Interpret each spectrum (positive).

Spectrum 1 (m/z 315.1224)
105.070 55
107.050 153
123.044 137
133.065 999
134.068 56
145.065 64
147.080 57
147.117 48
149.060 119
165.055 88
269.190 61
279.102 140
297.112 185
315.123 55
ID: [M+H]+ of C18H18O5; a weak lead is 6-Hydroxyenterolactone, O=C1OCC(Cc2cccc(O)c2)C1Cc1cc(O)ccc1O or something close to it. Class: Furanoid lignans. Estimated probability 0.52. Retention 3.6 min.
Peak formulas, by exact mass: 315.123 = C18H19O5+ precursor; 297.112 = C18H17O4+ (loss of H2O); 279.102 = C18H15O3+ (loss of 2 H2O); 165.055 = C9H9O3+; 149.060 = C9H9O2+; 147.117 = C11H15+; 147.080 = C10H11O+; 145.065 = C10H9O+; 133.065 = C9H9O+; 123.044 = C7H7O2+; 107.050 = C7H7O+; 105.070 = C8H9+
Ranked candidates for C18H18O5 [M+H]+: 5-Hydroxyenterolactone, O=C1OCC(Cc2cccc(O)c2)C1Cc1cc(O)cc(O)c1 (26%); 4'-Hydroxyenterolactone, O=C1OCC(Cc2ccc(O)c(O)c2)C1Cc1cccc(O)c1 (10%); 4-Hydroxyenterolactone, O=C1OCC(Cc2cccc(O)c2)C1Cc1ccc(O)c(O)c1 (8%); 6'-Hydroxyenterolactone, O=C1OCC(Cc2cc(O)ccc2O)C1Cc1cccc(O)c1 (4%); 6-Hydroxyenterolactone, O=C1OCC(Cc2cccc(O)c2)C1Cc1cc(O)ccc1O (4%); none of these (48%)

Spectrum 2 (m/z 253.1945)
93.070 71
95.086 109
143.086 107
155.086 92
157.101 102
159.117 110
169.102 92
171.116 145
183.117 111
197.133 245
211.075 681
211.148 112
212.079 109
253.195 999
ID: The ion is C19H25+. Estimated probability 1.00. Retention 3.9 min.
Peak formulas, by exact mass: 253.195 = C19H25+ precursor; 211.148 = C16H19+ (loss of C3H6); 197.133 = C15H17+ (loss of C4H8); 183.117 = C14H15+ (loss of C5H10); 171.116 = C13H15+ (loss of C6H10); 169.102 = C13H13+ (loss of C6H12); 159.117 = C12H15+ (loss of C7H10); 157.101 = C12H13+ (loss of C7H12); 155.086 = C12H11+ (loss of C7H14); 143.086 = C11H11+; 95.086 = C7H11+; 93.070 = C7H9+
Ranked candidates: Dehydroepiandrosterone, CC12CCC3C(CC=C4CC(O)CCC43C)C1CCC2=O as [M+H-2H2O]+ (11%); C=C1CCCC2(C)c3ccc(C(C)C)cc3C(O)CC12 as [M+H-H2O]+ (5%); C=CC1(C)C=C2CCC3C(=C)C(O)CCC3(C)C2CC1O as [M+H-2H2O]+ (5%); none of these (79%)

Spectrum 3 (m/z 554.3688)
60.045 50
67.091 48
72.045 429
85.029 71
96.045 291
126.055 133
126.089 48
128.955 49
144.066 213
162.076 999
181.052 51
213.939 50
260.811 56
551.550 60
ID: C30H52NO8+; most likely C30H51NO8 as [M+H]+. No structure assigned. Class: Steroids and steroid derivatives. Estimated probability 0.89. Retention 3.8 min.
Peak formulas, by exact mass: 162.076 = C6H12NO4+; 144.066 = C6H10NO3+; 126.055 = C6H8NO2+; 96.045 = C5H6NO+; 85.029 = C4H5O2+; 72.045 = C3H6NO+; 60.045 = C2H6NO+

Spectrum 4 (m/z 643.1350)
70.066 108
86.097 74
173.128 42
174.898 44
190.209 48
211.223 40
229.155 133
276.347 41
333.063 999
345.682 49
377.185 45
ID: Likely Sulfadimethoxine, COc1cc(NS(=O)(=O)c2ccc(N)cc2)nc(OC)n1 (C12H14N4O4S, [2M+Na]+). Class: Benzene and substituted derivatives. This ion alone may not settle the call. Estimated probability 0.74. Retention 3.6 min.
Peak formulas, by exact mass: 229.155 = C11H21N2O3+; 173.128 = C8H17N2O2+; 86.097 = C5H12N+; 70.066 = C4H8N+

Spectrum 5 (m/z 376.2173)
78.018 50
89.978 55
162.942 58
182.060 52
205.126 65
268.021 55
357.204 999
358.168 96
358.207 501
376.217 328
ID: C20H32NaO5+; most likely C20H32O5 as [M+Na]+. No structure assigned. The selected precursor is its M+1 isotope peak. Estimated probability 0.89. Retention 3.5 min.

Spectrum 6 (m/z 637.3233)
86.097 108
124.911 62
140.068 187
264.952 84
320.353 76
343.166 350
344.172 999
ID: The ion is C34H45N4O8+. This ion alone may not settle the call. Retention 3.6 min.

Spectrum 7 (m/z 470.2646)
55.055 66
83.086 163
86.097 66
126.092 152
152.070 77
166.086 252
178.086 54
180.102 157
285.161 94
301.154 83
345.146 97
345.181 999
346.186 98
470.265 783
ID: Tentative composition C26H36N3O5+. Possibly formed in the source. Estimated probability 0.85. Retention 3.6 min.
Peak formulas, by exact mass: 470.265 = C26H36N3O5+ precursor; 345.181 = C19H25N2O4+; 345.146 = C18H21N2O5+; 301.154 = C17H21N2O3+; 285.161 = C17H21N2O2+; 180.102 = C10H14NO2+; 178.086 = C10H12NO2+; 166.086 = C9H12NO2+; 152.070 = C8H10NO2+; 126.092 = C7H12NO+; 86.097 = C5H12N+; 83.086 = C6H11+; 55.055 = C4H7+

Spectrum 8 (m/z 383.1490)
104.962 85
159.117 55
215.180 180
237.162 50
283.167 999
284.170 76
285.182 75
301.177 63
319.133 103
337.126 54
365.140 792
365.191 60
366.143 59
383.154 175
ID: Tentative composition C17H28NaO6S+. Estimated probability 0.64. Retention 3.6 min.
Peak formulas, by exact mass: 383.154 = C17H28NaO6S+ precursor; 365.140 = C17H26NaO5S+ (loss of H2O); 285.182 = C17H26NaO2+ (loss of H2O4S); 215.180 = C16H23+; 159.117 = C12H15+; 104.962 = H2NaO3S+

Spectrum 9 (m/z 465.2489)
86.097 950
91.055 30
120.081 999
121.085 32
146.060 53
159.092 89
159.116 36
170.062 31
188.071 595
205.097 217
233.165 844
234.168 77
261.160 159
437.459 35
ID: C26H33N4O4+; most likely C26H32N4O4 as [M+H]+. No structure assigned. Estimated probability 1.00. Retention 3.6 min.
Peak formulas, by exact mass: 261.160 = C15H21N2O2+; 233.165 = C14H21N2O+; 205.097 = C11H13N2O2+; 188.071 = C11H10NO2+; 159.092 = C10H11N2+; 146.060 = C9H8NO+; 120.081 = C8H10N+; 86.097 = C5H12N+
Ranked candidates for C26H32N4O4 [M+H]+: CCC(C)C(NC(=O)C(N)Cc1ccccc1)C(=O)NC(Cc1c[nH]c2ccccc12)C(=O)O (30%); CCC(C)C(N)C(=O)NC(Cc1ccccc1)C(=O)NC(Cc1c[nH]c2ccccc12)C(=O)O (5%); none of these (65%)

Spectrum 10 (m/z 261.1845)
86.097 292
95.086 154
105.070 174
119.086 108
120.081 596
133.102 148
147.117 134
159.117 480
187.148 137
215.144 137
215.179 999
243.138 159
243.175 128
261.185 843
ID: Neutral losses: H2O to 243.175, CH2O2 to 215.179, C2H6O to 215.144. By mass alone: 159.117 C12H15+, 147.117 C11H15+, 133.102 C10H13+, 119.086 C9H11+, 105.070 C8H9+, 95.086 C7H11+, 86.097 C5H12N+. Often a marker: 86.097 (leucine or isoleucine immonium); isomers are possible. Retention 3.6 min.

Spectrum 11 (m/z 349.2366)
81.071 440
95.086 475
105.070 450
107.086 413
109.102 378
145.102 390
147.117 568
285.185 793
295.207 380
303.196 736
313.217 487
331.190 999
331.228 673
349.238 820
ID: The ion is C21H33O4+. Estimated probability 1.00. Retention 3.8 min.
Peak formulas, by exact mass: 349.238 = C21H33O4+ precursor; 331.228 = C21H31O3+ (loss of H2O); 313.217 = C21H29O2+ (loss of 2 H2O); 303.196 = C19H27O3+ (loss of C2H6O); 295.207 = C21H27O+ (loss of 3 H2O); 285.185 = C19H25O2+ (loss of C2H8O2); 147.117 = C11H15+; 145.102 = C11H13+; 109.102 = C8H13+; 107.086 = C8H11+; 105.070 = C8H9+; 95.086 = C7H11+; 81.071 = C6H9+

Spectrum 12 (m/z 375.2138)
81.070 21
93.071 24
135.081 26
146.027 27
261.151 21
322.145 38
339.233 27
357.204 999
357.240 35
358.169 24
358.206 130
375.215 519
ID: C20H32NaO5+; most likely C20H32O5 as [M+Na]+. No structure assigned. This scan alone may not settle the call. Estimated probability 0.89. Retention 3.6 min.
Peak formulas, by exact mass: 375.215 = C20H32NaO5+ precursor; 357.204 = C20H30NaO4+ (loss of H2O)
Ranked candidates for C20H32O5 [M+Na]+: Prostaglandin E2, CCCCCC(O)C=CC1C(O)CC(=O)C1CC=CCCCC(=O)O (40%); PGI2, CCCCCC(O)C=CC1C(O)CC2OC(=CCCCC(=O)O)CC21 (21%); PGD2 (LMFA03010004), CCCCCC(O)C=CC1C(=O)CC(O)C1CC=CCCCC(=O)O (8%); Prostaglandin H2, CCCCCC(O)C=CC1C2CC(OO2)C1CC=CCCCC(=O)O (3%); none of these (28%)

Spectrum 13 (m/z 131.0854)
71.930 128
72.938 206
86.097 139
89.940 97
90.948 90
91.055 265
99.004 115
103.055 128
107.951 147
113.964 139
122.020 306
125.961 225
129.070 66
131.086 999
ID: Neutral losses: C2H4 to 103.055. By mass alone: 129.070 C10H9+, 103.055 C8H7+, 91.055 C7H7+. Often a marker: 91.055 (benzyl or tropylium); isomers are possible. Retention 3.9 min.

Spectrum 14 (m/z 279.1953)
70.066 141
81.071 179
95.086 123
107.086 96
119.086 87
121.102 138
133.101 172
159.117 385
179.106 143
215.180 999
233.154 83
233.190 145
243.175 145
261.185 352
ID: Neutral losses: H2O to 261.185, 2 H2O to 243.175, CH2O2 to 233.190, CH2O2 + H2O to 215.180. By mass alone: 159.117 C12H15+, 133.101 C10H13+, 121.102 C9H13+, 119.086 C9H11+, 107.086 C8H11+, 95.086 C7H11+, 81.071 C6H9+. Retention 3.8 min.

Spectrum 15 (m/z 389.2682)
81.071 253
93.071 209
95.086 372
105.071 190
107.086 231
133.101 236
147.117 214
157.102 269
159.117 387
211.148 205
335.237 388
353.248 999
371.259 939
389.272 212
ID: Likely CC(CCC(=O)O)C1CCC2C3C(O)C(O)C4CC(O)CCC4(C)C3CC(O)C12C or a close isomer (C24H40O6, [M+H-2H2O]+). Class: Steroids and steroid derivatives. Estimated probability 0.81. Retention 3.6 min.
Peak formulas, by exact mass: 389.272 = C24H37O4+ precursor; 371.259 = C24H35O3+ (loss of H2O); 353.248 = C24H33O2+ (loss of 2 H2O); 335.237 = C24H31O+ (loss of 3 H2O); 211.148 = C16H19+; 159.117 = C12H15+; 157.102 = C12H13+; 147.117 = C11H15+; 133.101 = C10H13+; 107.086 = C8H11+; 105.071 = C8H9+; 95.086 = C7H11+; 93.071 = C7H9+; 81.071 = C6H9+
Ranked candidates: 3beta,7alpha,12alpha-Trihydroxychol-5-en-24-oic Acid, CC(CCC(=O)O)C1CCC2C3C(O)C=C4CC(O)CCC4(C)C3CC(O)C12C as [M+H-H2O]+ (11%); CC(CCC(=O)O)C1CCC2C3C(O)C(O)C4CC(O)CCC4(C)C3CC(O)C12C as [M+H-2H2O]+ (5%); CC(CCC(=O)O)C1CCC2C3C(=O)C(O)C4CC(O)CCC4(C)C3CCC12C as [M+H-H2O]+ (4%); none of these (80%)

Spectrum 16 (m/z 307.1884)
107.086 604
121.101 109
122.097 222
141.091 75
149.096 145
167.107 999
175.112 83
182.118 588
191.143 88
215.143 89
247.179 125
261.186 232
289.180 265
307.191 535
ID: Tentative composition C18H27O4+. Estimated probability 0.80. Retention 3.7 min.
Peak formulas, by exact mass: 307.191 = C18H27O4+ precursor; 289.180 = C18H25O3+ (loss of H2O); 261.186 = C17H25O2+ (loss of CH2O2); 215.143 = C15H19O+ (loss of C3H8O3); 191.143 = C13H19O+; 175.112 = C12H15O+; 167.107 = C10H15O2+; 149.096 = C10H13O+; 141.091 = C8H13O2+; 121.101 = C9H13+; 107.086 = C8H11+

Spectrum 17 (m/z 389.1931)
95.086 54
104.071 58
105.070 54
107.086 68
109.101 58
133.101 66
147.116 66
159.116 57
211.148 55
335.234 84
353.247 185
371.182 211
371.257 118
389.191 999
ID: By mass alone: 109.101 C8H13+, 107.086 C8H11+, 105.070 C8H9+, 104.071 C4H10NO2+, 95.086 C7H11+. Retention 3.8 min.

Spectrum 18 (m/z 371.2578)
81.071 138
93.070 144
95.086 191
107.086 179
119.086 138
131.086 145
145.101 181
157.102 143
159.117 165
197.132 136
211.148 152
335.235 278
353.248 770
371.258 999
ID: C24H35O3+; most likely C24H38O5 as [M+H-2H2O]+. No structure assigned. Class: Steroids and steroid derivatives. Estimated probability 0.78. Retention 3.7 min.
Peak formulas, by exact mass: 371.258 = C24H35O3+ precursor; 353.248 = C24H33O2+ (loss of H2O); 211.148 = C16H19+; 197.132 = C15H17+; 159.117 = C12H15+; 157.102 = C12H13+; 145.101 = C11H13+; 131.086 = C10H11+; 119.086 = C9H11+; 107.086 = C8H11+; 95.086 = C7H11+; 93.070 = C7H9+; 81.071 = C6H9+
Ranked candidates for C24H38O5 [M+H-2H2O]+: CC(CCC(=O)O)C1CCC2C3C(=CC(O)C12C)C1(C)CCC(O)CC1CC3O (12%); CC(CCC(=O)O)C1CCC2C3C(=O)C(O)C4CC(O)CCC4(C)C3CCC12C (10%); CC(CCC(=O)O)C1CCC2C3C(O)C=C4CC(O)CCC4(C)C3C(O)CC12C (3%); none of these (75%)

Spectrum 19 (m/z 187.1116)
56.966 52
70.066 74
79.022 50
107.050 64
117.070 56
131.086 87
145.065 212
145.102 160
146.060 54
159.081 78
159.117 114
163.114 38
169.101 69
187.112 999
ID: Neutral losses: CO to 159.117, C2H4 to 159.081, C2H2O to 145.102, C3H6 to 145.065. By mass alone: 169.101 C13H13+, 159.117 C12H15+, 145.102 C11H13+, 131.086 C10H11+, 117.070 C9H9+, 107.050 C7H7O+. Retention 3.7 min.

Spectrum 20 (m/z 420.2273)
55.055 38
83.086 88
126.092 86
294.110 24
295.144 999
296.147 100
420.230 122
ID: C25H30N3O3+; most likely C25H29N3O3 as [M+H]+. No structure assigned. Estimated probability 0.70. Retention 3.8 min.
Peak formulas, by exact mass: 420.230 = C25H30N3O3+ precursor; 295.144 = C18H19N2O2+; 126.092 = C7H12NO+; 83.086 = C6H11+

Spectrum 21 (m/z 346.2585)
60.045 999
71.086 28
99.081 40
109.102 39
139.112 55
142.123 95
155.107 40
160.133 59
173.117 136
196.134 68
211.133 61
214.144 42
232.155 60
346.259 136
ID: By mass alone: 173.117 C9H17O3+, 160.133 C8H18NO2+, 142.123 C8H16NO+, 139.112 C9H15O+. Retention 3.7 min.

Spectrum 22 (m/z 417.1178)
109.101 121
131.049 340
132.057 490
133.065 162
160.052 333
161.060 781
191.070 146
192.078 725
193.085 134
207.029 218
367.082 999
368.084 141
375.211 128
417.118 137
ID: [M+H]+ of C21H20O9; a weak lead is Cleomiscosin C, COc1cc(C2Oc3c(OC)cc4ccc(=O)oc4c3OC2CO)cc(OC)c1O or something close to it. Class: Coumarinolignans. Estimated probability 0.52. Retention 3.9 min.
Peak formulas, by exact mass: 417.118 = C21H21O9+ precursor; 367.082 = C20H15O7+ (loss of CH6O2); 207.029 = C10H7O5+; 192.078 = C11H12O3+•; 191.070 = C11H11O3+; 161.060 = C10H9O2+; 160.052 = C10H8O2+•; 133.065 = C9H9O+; 132.057 = C9H8O+•; 131.049 = C9H7O+; 109.101 = C8H13+
Ranked candidates for C21H20O9 [M+H]+: Cleomiscosin C, COc1cc(C2Oc3c(OC)cc4ccc(=O)oc4c3OC2CO)cc(OC)c1O (43%); Clemiscosin D, COc1cc(C2Oc3c(c(OC)cc4ccc(=O)oc34)OC2CO)cc(OC)c1O (20%); COc1cc2ccc(=O)oc2c2c1OC(CO)C(c1ccc(O)c(OC)c1OC)O2 (3%); none of these (34%)

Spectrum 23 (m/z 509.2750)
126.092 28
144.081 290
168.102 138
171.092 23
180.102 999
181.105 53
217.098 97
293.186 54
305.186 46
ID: By mass alone: 144.081 C10H10N+. Formula candidates: C28H37N4O5+, score 0.11. Retention 3.9 min.

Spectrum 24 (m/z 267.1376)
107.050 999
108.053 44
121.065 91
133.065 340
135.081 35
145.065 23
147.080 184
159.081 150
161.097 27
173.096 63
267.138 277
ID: C18H19O2+; most likely C18H18O2 as [M+H]+. No structure assigned. Estimated probability 0.79. Retention 3.7 min.
Peak formulas, by exact mass: 267.138 = C18H19O2+ precursor; 173.096 = C12H13O+ (loss of C6H6O); 159.081 = C11H11O+; 147.080 = C10H11O+; 133.065 = C9H9O+; 121.065 = C8H9O+; 107.050 = C7H7O+
Ranked candidates for C18H18O2 [M+H]+: 4b,5,6,10b,11,12-hexahydrochrysene-2,8-diol, Oc1ccc2c(c1)CCC1c3ccc(O)cc3CCC21 (8%); Oc1ccc2c(c1)CCC1(C2)Cc2ccc(O)cc2C1 (5%); Oc1ccc2c(c1)CC1(CC2)Cc2ccc(O)cc2C1 (4%); none of these (83%)

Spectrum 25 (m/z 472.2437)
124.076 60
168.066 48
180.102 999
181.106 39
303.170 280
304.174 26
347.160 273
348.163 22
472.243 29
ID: By mass alone: 124.076 C7H10NO+. Formula candidates: C25H34N3O6+, score 0.50. Retention 3.8 min.

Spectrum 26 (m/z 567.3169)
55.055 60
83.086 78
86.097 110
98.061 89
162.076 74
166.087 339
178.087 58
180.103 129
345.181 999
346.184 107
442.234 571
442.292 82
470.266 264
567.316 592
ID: By mass alone: 166.087 C9H12NO2+, 98.061 C5H8NO+, 83.086 C6H11+. Formula candidates: C31H43N4O6+, score 0.11. Retention 3.6 min.

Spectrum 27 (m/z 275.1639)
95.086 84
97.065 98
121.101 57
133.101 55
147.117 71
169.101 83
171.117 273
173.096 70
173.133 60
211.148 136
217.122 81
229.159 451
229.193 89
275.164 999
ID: [M+H]+ of C17H22O3; a weak lead is CC12CCCC3(OC1=O)C2CC=C1CC(=O)CCC13C or something close to it. Estimated probability 0.51. Retention 3.5 min.
Peak formulas, by exact mass: 275.164 = C17H23O3+ precursor; 229.159 = C16H21O+ (loss of CH2O2); 217.122 = C14H17O2+ (loss of C3H6O); 211.148 = C16H19+ (loss of CH2O2 + H2O); 173.133 = C13H17+; 173.096 = C12H13O+; 171.117 = C13H15+; 169.101 = C13H13+; 147.117 = C11H15+; 133.101 = C10H13+; 121.101 = C9H13+; 97.065 = C6H9O+; 95.086 = C7H11+
Ranked candidates for C17H22O3 [M+H]+: CC12CCCC3(OC1=O)C2CC=C1CC(=O)CCC13C (19%); CC1(C(=O)O)CCCC2(C)C3=CC(=O)CCC3=CCC12 (7%); CC12CCC(=O)C=C1CCC1C2=CCCC1(C)C(=O)O (6%); CC1C(=O)CCC2(C)C1=CCC1(C(=O)O)CCCC=C21 (5%); none of these (63%)

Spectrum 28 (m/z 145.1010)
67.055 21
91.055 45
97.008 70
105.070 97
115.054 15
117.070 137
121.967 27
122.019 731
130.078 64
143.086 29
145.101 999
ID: The ion is C11H13+. Retention 3.6 min.

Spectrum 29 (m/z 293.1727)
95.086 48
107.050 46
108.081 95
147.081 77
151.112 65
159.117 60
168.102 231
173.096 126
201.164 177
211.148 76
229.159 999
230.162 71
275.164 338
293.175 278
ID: Tentative composition C17H25O4+. Estimated probability 0.80. Retention 3.7 min.
Peak formulas, by exact mass: 293.175 = C17H25O4+ precursor; 275.164 = C17H23O3+ (loss of H2O); 229.159 = C16H21O+ (loss of CH2O2 + H2O); 211.148 = C16H19+ (loss of CH6O4); 201.164 = C15H21+ (loss of C2H4O4); 173.096 = C12H13O+; 159.117 = C12H15+; 151.112 = C10H15O+; 147.081 = C10H11O+; 107.050 = C7H7O+; 95.086 = C7H11+

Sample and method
Sample origin: Rattus norvegicus
Mass spectrometer: Q Exactive
Study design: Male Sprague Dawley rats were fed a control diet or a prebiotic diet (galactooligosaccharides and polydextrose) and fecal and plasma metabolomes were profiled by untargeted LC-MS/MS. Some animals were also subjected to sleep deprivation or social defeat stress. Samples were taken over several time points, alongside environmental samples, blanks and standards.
Time: time point 2
Method: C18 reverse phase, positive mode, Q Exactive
Material: feces
Treatment: control diet
Latitude and longitude as deposited: 42.06 N, 87.67 W
Strain: Sprague Dawley
Extract: methanol-water methanol-water (1:1)
Title: ONR Primary - Stool and Plasma
MassIVE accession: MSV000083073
